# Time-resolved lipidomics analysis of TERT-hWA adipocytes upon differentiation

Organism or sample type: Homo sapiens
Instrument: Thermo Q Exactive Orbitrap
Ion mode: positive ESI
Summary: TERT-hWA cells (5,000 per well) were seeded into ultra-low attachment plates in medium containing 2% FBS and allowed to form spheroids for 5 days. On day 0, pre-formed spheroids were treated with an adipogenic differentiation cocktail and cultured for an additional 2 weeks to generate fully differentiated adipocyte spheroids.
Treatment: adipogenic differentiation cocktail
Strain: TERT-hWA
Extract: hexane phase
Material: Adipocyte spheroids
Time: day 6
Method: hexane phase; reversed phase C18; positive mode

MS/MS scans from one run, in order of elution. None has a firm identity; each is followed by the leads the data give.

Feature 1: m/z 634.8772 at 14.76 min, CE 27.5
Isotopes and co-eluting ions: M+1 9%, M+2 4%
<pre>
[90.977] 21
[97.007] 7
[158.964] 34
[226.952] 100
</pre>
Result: Likely inorganic or metal-containing ion.

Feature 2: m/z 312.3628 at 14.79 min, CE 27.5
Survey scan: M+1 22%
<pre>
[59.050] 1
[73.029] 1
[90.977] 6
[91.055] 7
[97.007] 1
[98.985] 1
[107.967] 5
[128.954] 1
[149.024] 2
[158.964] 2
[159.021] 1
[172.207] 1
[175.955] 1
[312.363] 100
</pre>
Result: Low-mass fragments fit 172.207 C11H26N+, 91.055 C7H7+, 73.029 C3H5O2+. Often a marker: 91.055 (benzyl or tropylium); isomers are possible. Formula: undetermined. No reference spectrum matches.

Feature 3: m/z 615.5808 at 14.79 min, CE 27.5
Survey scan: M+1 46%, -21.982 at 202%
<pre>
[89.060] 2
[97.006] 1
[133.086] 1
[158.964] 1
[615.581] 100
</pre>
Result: [M+Na]+ of C38H76N2O2; probably CCCCCCCCCCCCCCCCCC(=O)NCCNC(=O)CCCCCCCCCCCCCCCCC or a near isomer. Class: Fatty Acyls. Another ion of the same compound would help confirm this.

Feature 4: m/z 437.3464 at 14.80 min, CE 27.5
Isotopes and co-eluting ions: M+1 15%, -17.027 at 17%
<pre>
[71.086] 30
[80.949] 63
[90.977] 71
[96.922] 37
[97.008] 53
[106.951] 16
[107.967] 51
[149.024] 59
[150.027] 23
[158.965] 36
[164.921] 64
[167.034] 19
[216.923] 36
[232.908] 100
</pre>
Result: Composition C26H46NO4+; not identified further. What was isolated is the M+1 isotope of that ion.

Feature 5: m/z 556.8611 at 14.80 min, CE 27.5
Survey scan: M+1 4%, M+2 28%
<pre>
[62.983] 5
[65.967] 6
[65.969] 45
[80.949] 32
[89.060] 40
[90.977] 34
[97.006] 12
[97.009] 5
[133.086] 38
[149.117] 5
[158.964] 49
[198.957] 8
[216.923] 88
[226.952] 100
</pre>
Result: Likely inorganic or metal-containing ion.

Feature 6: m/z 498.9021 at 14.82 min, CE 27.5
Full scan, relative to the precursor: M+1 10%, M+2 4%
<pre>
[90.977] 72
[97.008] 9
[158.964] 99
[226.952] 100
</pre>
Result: Probably not a sample metabolite as such: salt cluster ion, C7H3O10F6Na6+.

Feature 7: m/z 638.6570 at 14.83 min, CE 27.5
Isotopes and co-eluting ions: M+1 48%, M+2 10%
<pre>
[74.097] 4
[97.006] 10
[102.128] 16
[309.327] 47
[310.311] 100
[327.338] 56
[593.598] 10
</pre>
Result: Low-mass fragments fit 102.128 C6H16N+. Formula candidates: C40H84N3O2+, score 0.49. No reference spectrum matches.

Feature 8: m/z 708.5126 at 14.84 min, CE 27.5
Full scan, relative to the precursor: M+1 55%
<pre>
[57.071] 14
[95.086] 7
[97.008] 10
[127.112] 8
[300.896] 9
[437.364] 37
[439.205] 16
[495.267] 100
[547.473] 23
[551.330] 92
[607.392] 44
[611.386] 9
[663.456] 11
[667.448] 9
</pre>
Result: Mass differences fit C2H7N to 663.456. Low-mass fragments fit 127.112 C8H15O+, 95.086 C7H11+. Formula candidates: C44H71NO4P+, score 0.24. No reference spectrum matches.

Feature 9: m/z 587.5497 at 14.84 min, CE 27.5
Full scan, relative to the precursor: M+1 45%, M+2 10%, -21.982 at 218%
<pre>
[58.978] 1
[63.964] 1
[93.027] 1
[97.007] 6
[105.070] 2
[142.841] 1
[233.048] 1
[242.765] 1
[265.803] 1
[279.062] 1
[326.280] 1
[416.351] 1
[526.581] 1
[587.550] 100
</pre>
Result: Composition C36H72N2NaO2+; not identified further. Another ion of the same compound would help confirm this.

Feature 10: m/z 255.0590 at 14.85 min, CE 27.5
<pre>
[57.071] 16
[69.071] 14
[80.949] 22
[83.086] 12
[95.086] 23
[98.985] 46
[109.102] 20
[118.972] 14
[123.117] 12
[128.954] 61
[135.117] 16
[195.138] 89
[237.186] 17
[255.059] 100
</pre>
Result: Formula: undetermined. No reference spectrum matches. The spectrum may be mixed.

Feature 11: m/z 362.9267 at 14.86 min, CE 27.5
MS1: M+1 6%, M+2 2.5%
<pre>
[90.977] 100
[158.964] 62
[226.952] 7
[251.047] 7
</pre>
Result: Probably not a sample metabolite as such: salt cluster ion, C5H5O10Na6+.

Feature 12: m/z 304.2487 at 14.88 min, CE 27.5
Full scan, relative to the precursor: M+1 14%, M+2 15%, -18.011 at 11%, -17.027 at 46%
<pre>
[69.071] 23 = C5H9+
[82.946] 4
[90.977] 5
[97.008] 7
[107.967] 3
[111.117] 100 = C8H15+
[199.170] 10 = C12H23O2+
</pre>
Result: Likely 2,2,4-Trimethyl-1,3-pentadienol diisobutyrate, CC(C)C(=O)OCC(C)(C)C(OC(=O)C(C)C)C(C)C (C16H30O4, [M+NH4]+). Class: Carboxylic acids and derivatives.
Ranked candidates for C16H30O4 [M+NH4]+: 2,2,4-Trimethyl-1,3-pentadienol diisobutyrate, CC(C)C(=O)OCC(C)(C)C(OC(=O)C(C)C)C(C)C (0.88) | (3-butanoyloxy-2,2,4-trimethylpentyl) butanoate, CCCC(=O)OCC(C)(C)C(OC(=O)CCC)C(C)C (0.04) | other (0.08)

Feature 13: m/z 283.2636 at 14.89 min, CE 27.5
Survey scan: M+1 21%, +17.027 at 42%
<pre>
[69.071] 29 = C5H9+
[81.071] 31 = C6H9+
[83.086] 28 = C6H11+
[89.060] 31
[95.086] 44 = C7H11+
[97.006] 21
[109.102] 30 = C8H13+
[114.962] 18
[121.102] 17 = C9H13+
[123.117] 21 = C9H15+
[135.117] 19 = C10H15+
[164.921] 17
[171.024] 19
[283.264] 100 = C18H35O2+ (precursor)
</pre>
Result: C18H35O2+; most likely C18H34O2 as [M+H]+. No structure assigned.

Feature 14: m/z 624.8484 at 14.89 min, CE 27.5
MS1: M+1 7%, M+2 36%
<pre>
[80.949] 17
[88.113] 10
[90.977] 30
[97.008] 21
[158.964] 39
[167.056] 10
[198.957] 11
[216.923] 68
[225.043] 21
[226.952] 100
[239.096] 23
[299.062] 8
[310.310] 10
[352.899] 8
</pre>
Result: Likely inorganic or metal-containing ion.

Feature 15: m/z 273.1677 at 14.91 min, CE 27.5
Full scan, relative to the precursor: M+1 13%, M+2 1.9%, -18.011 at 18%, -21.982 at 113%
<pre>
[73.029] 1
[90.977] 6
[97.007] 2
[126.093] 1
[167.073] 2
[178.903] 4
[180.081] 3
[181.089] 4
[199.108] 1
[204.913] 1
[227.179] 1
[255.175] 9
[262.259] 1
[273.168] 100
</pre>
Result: Composition C12H26NaO5+; not identified further. Another ion of the same compound would help confirm this.

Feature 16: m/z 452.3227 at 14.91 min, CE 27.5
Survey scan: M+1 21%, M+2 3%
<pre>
[89.060] 96 = C4H9O2+
[97.006] 14
[107.071] 14 = C4H11O3+
[133.086] 59 = C6H13O3+
[145.123] 79 = C8H17O2+ (piece *CCOCCOCCCC)
[149.118] 11 = C7H17O3+
[155.071] 58 = C8H11O3+
[157.086] 12 = C8H13O3+
[163.133] 100 = C8H19O3+ (piece *OCCOCCOCCCC)
[173.082] 11 = C8H13O4+
[217.107] 31 = C10H17O5+
[239.149] 34 = C10H23O6+
[255.160] 11
[317.197] 28
</pre>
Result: Likely Bis[2-(2-butoxyethoxy)ethyl] hexandioate, CCCCOCCOCCOC(=O)CCCCC(=O)OCCOCCOCCCC (C22H42O8, [M+NH4]+).
Ranked candidates for C22H42O8 [M+NH4]+: Bis[2-(2-butoxyethoxy)ethyl] hexandioate, CCCCOCCOCCOC(=O)CCCCC(=O)OCCOCCOCCCC (0.71) | other (0.29)

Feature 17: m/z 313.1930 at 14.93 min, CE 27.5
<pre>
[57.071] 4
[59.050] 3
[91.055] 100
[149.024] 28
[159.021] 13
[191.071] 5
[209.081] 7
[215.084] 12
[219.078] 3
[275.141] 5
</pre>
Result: Low-mass fragments fit 91.055 C7H7+. Often a marker: 91.055 (benzyl or tropylium); isomers are possible. Formula candidates: C17H30O3P+, score 0.40. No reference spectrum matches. The spectrum may be mixed.

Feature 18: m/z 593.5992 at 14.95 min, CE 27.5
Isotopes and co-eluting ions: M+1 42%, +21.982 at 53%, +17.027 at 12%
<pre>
[309.327] 29 = C20H41N2+
[310.311] 100 = C20H40NO+
[327.338] 31 = C20H43N2O+
</pre>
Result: [M+H]+ of C38H76N2O2; probably CCCCCCCCCCCCCCCCCC(=O)NCCNC(=O)CCCCCCCCCCCCCCCCC or a near isomer. Class: Fatty Acyls.
Ranked candidates for C38H76N2O2 [M+H]+: CCCCCCCCCCCCCCCCCC(=O)NCCNC(=O)CCCCCCCCCCCCCCCCC (0.75) | other (0.25)

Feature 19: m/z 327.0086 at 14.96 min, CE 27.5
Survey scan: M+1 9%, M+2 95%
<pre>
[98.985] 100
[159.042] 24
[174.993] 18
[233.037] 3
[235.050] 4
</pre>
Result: Ion formula probably C9H19Cl3O4P+.

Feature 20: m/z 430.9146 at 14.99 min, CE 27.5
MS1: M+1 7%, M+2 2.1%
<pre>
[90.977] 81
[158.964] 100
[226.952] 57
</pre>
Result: Probably not a sample metabolite as such: salt cluster ion, C6H6O12Na7+.

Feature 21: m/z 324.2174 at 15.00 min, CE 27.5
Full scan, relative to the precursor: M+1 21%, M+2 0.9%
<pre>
[57.071] 32 = C4H9+
[59.050] 23 = C3H7O+
[83.884] 14
[87.045] 13 = C4H7O2+
[89.060] 46
[97.007] 58
[101.060] 38 = C5H9O2+
[101.097] 48 = C6H13O+
[120.004] 15
[133.086] 14
[145.122] 31 = C8H17O2+
[149.024] 100 = C8H5O3+
[149.118] 13 = C7H17O3+
[209.081] 21 = C11H13O4+
</pre>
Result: [M+NH4]+ of C18H26O4; a weak lead is Dipentyl phthalate, CCCCCOC(=O)c1ccccc1C(=O)OCCCCC or something close to it.

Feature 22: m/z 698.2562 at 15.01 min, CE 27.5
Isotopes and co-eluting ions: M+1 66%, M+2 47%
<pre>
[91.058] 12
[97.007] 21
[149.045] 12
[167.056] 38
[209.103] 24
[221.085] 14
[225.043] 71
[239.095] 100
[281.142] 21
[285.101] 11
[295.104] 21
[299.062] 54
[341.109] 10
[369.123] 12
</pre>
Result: Likely siloxane background ion.

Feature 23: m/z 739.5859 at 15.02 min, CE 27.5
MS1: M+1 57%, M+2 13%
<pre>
[97.007] 26
[135.117] 8 = C10H15+
[226.952] 5
[228.884] 5
[237.222] 5 = C16H29O+
[463.380] 30 = C29H51O4+
[485.362] 30 = C29H50NaO4+
[491.410] 5 = C29H56NaO4+
[513.393] 6 = C31H54NaO4+
[519.441] 5 = C31H60NaO4+
[541.426] 4 = C33H58NaO4+
[547.475] 9 = C35H63O4+
[569.456] 11 = C35H62NaO4+
[739.586] 100 = C45H80NaO6+ (precursor)
</pre>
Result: C45H80NaO6+; most likely C45H80O6 as [M+Na]+. No structure assigned. This scan alone may not settle the call.

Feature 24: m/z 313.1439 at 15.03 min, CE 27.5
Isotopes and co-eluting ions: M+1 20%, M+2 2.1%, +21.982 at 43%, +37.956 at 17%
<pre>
[57.071] 4
[59.050] 4 = C3H7O+
[91.055] 100 = C7H7+
[149.024] 30 = C8H5O3+
[159.021] 12
[191.071] 4 = C11H11O3+
[209.081] 6 = C11H13O4+
[215.084] 13
[219.079] 3
[275.141] 5
</pre>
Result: [M+H]+ of C19H20O4; probably Benzyl butyl phthalate, CCCCOC(=O)c1ccccc1C(=O)OCc1ccccc1 or a near isomer. Class: Benzene and substituted derivatives.
Ranked candidates for C19H20O4 [M+H]+: Benzyl butyl phthalate, CCCCOC(=O)c1ccccc1C(=O)OCc1ccccc1 (0.83) | other (0.17)

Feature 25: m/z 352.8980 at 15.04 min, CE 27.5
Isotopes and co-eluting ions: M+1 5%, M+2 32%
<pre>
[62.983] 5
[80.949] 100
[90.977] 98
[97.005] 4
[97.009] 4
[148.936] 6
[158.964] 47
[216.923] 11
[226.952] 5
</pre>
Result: Likely inorganic or metal-containing ion.

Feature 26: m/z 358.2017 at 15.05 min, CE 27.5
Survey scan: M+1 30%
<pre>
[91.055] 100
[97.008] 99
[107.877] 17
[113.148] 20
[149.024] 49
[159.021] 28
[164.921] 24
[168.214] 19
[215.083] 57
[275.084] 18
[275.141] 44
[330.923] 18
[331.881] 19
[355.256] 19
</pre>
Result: Ion formula probably C21H28NO4+. This scan alone may not settle the call. Much of the strong signal is not assigned to this ion.

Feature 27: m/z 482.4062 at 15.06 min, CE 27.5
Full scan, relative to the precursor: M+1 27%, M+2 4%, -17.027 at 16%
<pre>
[82.946] 5
[89.060] 89
[90.977] 13
[97.006] 19
[97.009] 9
[107.071] 7 = C4H11O3+
[133.086] 100
[149.118] 14 = C7H17O3+
[158.965] 9
[177.112] 31
[196.881] 5
[218.920] 8
[239.149] 9 = C10H23O6+
[283.176] 31 = C12H27O7+
</pre>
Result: C25H56NO7+; most likely C25H52O7 as [M+NH4]+. No structure assigned.
Ranked candidates for C25H52O7 [M+NH4]+: CCCCCCCCCCCCCOCCOCCOCCOCCOCCOCCO (0.27) | CCCCCCCCCCCC(C)OCCOCCOCCOCCOCCOCCO (in silico) (0.08) | other (0.65)

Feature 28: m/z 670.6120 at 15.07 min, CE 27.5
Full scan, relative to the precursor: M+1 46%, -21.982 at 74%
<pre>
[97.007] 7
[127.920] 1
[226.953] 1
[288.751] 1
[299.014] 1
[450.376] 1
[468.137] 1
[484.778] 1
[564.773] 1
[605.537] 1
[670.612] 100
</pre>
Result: Composition C42H81NNaO3+; not identified further. Another ion of the same compound would help confirm this.

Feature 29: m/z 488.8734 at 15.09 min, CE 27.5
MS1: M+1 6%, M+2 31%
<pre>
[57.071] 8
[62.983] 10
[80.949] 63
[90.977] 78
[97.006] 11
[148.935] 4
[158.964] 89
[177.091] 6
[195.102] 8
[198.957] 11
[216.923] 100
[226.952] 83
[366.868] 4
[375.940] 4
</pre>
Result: Likely inorganic or metal-containing ion.
